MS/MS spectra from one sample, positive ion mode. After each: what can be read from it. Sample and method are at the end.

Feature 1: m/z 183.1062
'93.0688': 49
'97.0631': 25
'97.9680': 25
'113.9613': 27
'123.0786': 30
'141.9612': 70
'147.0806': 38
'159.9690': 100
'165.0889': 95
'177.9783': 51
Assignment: Likely inorganic or metal-containing ion. A better scan would help confirm this. Retention 1.4 min.

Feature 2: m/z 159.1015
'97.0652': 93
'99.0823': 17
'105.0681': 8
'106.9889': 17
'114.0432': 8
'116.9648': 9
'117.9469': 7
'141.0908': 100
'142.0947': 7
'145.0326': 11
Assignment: C8H15O3+; most likely C8H14O3 as [M+H]+. No structure assigned. A better scan would help confirm this. Retention 1.1 min.

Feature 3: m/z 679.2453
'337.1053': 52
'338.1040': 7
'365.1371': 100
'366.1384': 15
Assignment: C35H35N8O5S+; most likely C35H34N8O5S as [M+H]+. No structure assigned. A better scan would help confirm this. Retention 1.4 min.
Possible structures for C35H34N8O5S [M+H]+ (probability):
- [C-]#[N+]C(=Cc1cc2c(s1)-c1ccc(N(C)CCOC(=O)NCc3ccc(COc4nc(N)nc5nc[nH]c45)cc3)cc1C2(C)C)C(=O)OC: 0.22
- COC(=O)C(C#N)=Cc1cc2c(s1)-c1ccc(N(C)CCOC(=O)NCc3ccc(COc4nc(N)nc5nc[nH]c45)cc3)cc1C2(C)C: 0.08
- other: 0.70

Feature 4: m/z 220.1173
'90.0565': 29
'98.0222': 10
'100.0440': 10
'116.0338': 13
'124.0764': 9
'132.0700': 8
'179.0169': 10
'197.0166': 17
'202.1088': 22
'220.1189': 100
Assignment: Ion formula C9H18NO5+; adduct and structure open. Retention 0.6 min.

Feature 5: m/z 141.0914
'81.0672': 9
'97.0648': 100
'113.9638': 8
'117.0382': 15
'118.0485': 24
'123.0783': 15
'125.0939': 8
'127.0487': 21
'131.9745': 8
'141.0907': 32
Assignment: Ion formula C8H13O2+; adduct and structure open. A better scan would help confirm this. Retention 1.1 min.

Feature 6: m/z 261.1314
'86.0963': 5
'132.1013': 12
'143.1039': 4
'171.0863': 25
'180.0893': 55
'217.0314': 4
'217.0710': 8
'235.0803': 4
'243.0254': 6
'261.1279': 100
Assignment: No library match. Formula: undetermined. By mass alone: 86.0963 C5H12N+. Retention 0.9 min.

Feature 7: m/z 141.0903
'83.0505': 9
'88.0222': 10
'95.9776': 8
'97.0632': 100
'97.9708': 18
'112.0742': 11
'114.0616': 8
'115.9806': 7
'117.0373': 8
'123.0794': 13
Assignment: Ion formula C8H13O2+; adduct and structure open. A better scan would help confirm this. Much of the strong signal is not assigned to this ion. Retention 0.7 min.

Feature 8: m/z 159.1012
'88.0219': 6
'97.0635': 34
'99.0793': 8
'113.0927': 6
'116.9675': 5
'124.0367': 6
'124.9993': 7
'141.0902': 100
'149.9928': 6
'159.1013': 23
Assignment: C8H15O3+; most likely C8H14O3 as [M+H]+. No structure assigned. A better scan would help confirm this. Retention 1.1 min.

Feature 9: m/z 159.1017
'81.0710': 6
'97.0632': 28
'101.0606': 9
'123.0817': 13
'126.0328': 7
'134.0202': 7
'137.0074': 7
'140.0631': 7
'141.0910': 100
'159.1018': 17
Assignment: C8H15O3+; most likely C8H14O3 as [M+H]+. No structure assigned. A better scan would help confirm this. Retention 1.1 min.

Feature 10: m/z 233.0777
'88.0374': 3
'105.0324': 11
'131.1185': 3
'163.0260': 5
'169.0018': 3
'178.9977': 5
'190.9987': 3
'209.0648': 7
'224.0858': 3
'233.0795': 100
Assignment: Best ion formula, uncertain: C11H14NaO4+. A better scan would help confirm this. Retention 1.2 min.

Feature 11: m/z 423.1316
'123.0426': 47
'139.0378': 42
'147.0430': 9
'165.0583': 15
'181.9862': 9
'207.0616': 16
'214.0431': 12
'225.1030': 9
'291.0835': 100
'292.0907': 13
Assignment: Best ion formula, uncertain: C16H24N4NaO6S+. Retention 1.3 min.

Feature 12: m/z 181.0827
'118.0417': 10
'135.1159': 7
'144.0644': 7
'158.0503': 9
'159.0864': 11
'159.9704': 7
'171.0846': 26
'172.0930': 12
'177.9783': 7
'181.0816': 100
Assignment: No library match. Formula: undetermined. Retention 1.0 min.

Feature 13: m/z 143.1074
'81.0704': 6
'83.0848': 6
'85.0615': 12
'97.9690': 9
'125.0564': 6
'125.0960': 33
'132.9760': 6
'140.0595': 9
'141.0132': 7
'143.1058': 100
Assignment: Best ion formula, uncertain: C8H15O2+. Retention 0.9 min.

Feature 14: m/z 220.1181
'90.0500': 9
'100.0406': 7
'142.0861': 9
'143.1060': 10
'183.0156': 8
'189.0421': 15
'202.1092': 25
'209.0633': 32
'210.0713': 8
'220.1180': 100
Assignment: Best ion formula, uncertain: C9H18NO5+. Retention 0.6 min.

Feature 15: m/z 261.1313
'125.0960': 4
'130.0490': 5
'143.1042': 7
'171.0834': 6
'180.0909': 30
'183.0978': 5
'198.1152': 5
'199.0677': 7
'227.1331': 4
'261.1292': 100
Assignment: Best ion formula, uncertain: C10H22NaO6+. This ion alone may not settle the call. Retention 0.9 min.

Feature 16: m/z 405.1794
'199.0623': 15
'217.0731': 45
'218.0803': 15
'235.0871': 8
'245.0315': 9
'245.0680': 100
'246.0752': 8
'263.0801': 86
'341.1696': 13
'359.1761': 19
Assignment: Best ion formula, uncertain: C24H25N2O4+. A better scan would help confirm this. Retention 0.9 min.

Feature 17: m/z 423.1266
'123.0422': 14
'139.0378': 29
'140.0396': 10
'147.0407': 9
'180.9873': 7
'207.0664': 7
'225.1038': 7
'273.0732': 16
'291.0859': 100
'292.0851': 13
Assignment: [M+H]+ of C20H22O10; a weak lead is Oc1ccc(C2Oc3cc(OC4OCC(O)C(O)C4O)cc(O)c3CC2O)cc1O or something close to it. Retention 1.3 min.
Possible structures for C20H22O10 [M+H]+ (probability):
- Oc1ccc(C2Oc3cc(OC4OCC(O)C(O)C4O)cc(O)c3CC2O)cc1O: 0.14
- OCC1OC(Oc2cc(O)c3c(c2)OC(c2ccc(O)c(O)c2)C(O)C3)C(O)C1O: 0.06
- Oc1cc(O)c2c(c1)OC(c1ccc(O)c(O)c1)C(OC1OCC(O)C(O)C1O)C2: 0.04
- OCC1OC(OC2Cc3c(O)cc(O)cc3OC2c2ccc(O)c(O)c2)C(O)C1O: 0.03
- other: 0.73

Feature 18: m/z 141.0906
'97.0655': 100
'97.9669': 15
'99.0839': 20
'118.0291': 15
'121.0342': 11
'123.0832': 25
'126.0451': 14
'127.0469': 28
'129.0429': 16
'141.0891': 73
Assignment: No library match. Tentative formulas, best first: C8H13O2+ 0.32. By mass alone: 97.0655 C6H9O+. Retention 0.7 min.

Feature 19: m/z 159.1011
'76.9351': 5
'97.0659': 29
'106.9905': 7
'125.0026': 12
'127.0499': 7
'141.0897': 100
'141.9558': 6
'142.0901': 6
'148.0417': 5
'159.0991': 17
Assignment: Ion formula C8H15O3+; adduct and structure open. A better scan would help confirm this. Retention 1.0 min.

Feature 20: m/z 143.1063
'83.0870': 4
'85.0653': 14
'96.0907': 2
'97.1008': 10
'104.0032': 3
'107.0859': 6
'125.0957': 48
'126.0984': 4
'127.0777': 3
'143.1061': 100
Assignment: C8H15O2+; most likely C8H14O2 as [M+H]+. No structure assigned. A better scan would help confirm this. Retention 0.9 min.
Possible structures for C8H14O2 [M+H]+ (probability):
- gamma-Octanolactone, CCCCC1CCC(=O)O1: 0.09
- 3,6-Octanedione, CCC(=O)CCC(=O)CC: 0.04
- 6-methylheptane-2,5-dione, CC(=O)CCC(=O)C(C)C: 0.03
- 3-methylheptane-2,6-dione, CC(=O)CCC(C)C(C)=O: 0.03
- 2,5-Octanedione, CCCC(=O)CCC(C)=O: 0.03
- other: 0.78

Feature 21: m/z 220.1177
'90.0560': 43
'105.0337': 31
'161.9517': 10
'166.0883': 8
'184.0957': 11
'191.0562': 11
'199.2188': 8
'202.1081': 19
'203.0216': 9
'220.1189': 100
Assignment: Ion formula C9H18NO5+; adduct and structure open. Retention 0.6 min.

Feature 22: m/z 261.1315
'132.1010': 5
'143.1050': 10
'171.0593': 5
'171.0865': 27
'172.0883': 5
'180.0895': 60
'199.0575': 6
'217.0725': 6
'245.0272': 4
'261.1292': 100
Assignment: Best ion formula, uncertain: C10H22NaO6+. This ion alone may not settle the call. Retention 1.0 min.

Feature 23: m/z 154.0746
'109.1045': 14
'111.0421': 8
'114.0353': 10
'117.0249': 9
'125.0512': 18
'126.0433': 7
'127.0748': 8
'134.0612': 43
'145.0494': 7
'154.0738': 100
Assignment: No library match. Formula: undetermined. Precursor loses C2H4 to 126.0433. Retention 0.7 min.

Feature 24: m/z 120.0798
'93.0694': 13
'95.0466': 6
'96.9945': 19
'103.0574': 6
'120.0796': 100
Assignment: Ion formula C8H10N+; adduct and structure open. Retention 0.5 min.

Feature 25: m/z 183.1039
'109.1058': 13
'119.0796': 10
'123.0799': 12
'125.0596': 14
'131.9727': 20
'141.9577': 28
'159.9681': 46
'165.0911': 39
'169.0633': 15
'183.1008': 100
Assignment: Likely inorganic or metal-containing ion. A better scan would help confirm this. Retention 1.5 min.

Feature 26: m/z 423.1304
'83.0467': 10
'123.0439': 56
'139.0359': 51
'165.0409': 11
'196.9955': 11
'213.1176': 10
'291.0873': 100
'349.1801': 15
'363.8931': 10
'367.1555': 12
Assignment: Best ion formula, uncertain: C20H23O10+. Likely class: Flavonoids. Retention 1.3 min.
Possible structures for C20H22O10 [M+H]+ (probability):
- Oc1ccc(C2Oc3cc(OC4OCC(O)C(O)C4O)cc(O)c3CC2O)cc1O: 0.20
- OCC1OC(Oc2cc(O)c3c(c2)OC(c2ccc(O)c(O)c2)C(O)C3)C(O)C1O: 0.05
- other: 0.75

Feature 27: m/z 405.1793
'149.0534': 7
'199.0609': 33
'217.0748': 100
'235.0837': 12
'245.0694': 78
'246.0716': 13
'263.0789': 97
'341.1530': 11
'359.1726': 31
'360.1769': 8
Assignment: Best ion formula, uncertain: C24H25N2O4+. A better scan would help confirm this. Retention 1.0 min.

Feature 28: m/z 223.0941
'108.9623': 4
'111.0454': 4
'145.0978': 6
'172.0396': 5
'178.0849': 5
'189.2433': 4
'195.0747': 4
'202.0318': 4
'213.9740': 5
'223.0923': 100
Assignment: Best ion formula, uncertain: C10H16NaO4+. Retention 1.5 min.

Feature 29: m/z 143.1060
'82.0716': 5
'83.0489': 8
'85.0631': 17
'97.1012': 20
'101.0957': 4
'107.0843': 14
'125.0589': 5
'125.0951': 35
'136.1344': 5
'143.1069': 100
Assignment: C8H15O2+; most likely C8H14O2 as [M+H]+. No structure assigned. A better scan would help confirm this. Retention 0.9 min.
Possible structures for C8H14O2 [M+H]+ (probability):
- gamma-Octanolactone, CCCCC1CCC(=O)O1: 0.30
- CCCC1CCCC(=O)O1: 0.18
- 4,5,6-trimethyloxan-2-one, CC1CC(=O)OC(C)C1C: 0.05
- other: 0.47

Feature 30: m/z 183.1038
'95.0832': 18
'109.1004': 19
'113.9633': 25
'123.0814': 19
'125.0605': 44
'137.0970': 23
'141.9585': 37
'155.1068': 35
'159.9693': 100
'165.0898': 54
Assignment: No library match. Formula: undetermined. Precursor loses CH2O2 to 137.0970, C2H4O2 to 123.0814. Retention 1.5 min.

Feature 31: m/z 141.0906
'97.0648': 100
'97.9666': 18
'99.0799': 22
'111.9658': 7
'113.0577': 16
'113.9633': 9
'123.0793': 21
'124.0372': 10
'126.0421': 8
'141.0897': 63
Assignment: Ion formula C8H13O2+; adduct and structure open. A better scan would help confirm this. Retention 0.7 min.

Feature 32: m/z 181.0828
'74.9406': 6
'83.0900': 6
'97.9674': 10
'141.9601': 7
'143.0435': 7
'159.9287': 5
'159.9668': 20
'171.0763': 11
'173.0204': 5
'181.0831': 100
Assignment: Likely inorganic or metal-containing ion. A better scan would help confirm this. Retention 1.0 min.

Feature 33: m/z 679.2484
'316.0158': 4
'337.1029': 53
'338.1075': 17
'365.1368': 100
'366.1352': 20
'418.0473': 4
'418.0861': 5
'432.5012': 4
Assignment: Best ion formula, uncertain: C35H35N8O5S+. A better scan would help confirm this. Retention 1.2 min.
Possible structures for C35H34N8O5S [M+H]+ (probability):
- [C-]#[N+]C(=Cc1cc2c(s1)-c1ccc(N(C)CCOC(=O)NCc3ccc(COc4nc(N)nc5nc[nH]c45)cc3)cc1C2(C)C)C(=O)OC: 0.09
- COC(=O)C(C#N)=Cc1cc2c(s1)-c1ccc(N(C)CCOC(=O)NCc3ccc(COc4nc(N)nc5nc[nH]c45)cc3)cc1C2(C)C: 0.04
- other: 0.87

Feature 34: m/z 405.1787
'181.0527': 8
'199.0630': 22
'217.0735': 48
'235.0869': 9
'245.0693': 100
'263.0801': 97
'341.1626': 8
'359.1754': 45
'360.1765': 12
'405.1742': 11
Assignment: Best ion formula, uncertain: C24H25N2O4+. A better scan would help confirm this. Retention 1.0 min.

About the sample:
Organism: Homo sapiens
Instrument: maXis
Material: feces
Dataset: Danone fermentation study
